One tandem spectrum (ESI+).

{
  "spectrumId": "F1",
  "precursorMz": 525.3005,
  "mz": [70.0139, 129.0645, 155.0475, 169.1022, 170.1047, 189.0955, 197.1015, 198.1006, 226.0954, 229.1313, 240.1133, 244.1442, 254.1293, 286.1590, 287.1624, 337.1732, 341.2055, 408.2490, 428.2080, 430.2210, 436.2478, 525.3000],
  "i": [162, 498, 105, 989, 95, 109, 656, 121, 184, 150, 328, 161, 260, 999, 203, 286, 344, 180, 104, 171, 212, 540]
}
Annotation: Fragments with one fitting formula: 169.1022 C13H13+. Formula candidates: C27H45N2O6S+ (score 0.10, explains 96%). RT = 1.4 min

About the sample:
Source: Pseudomonas fluorescens
Instrument: impact HD
Medium: DSMZ medium 535
Extract: methanol
Strain: DSM 106121
Setting: growth temperature 30 C
Study: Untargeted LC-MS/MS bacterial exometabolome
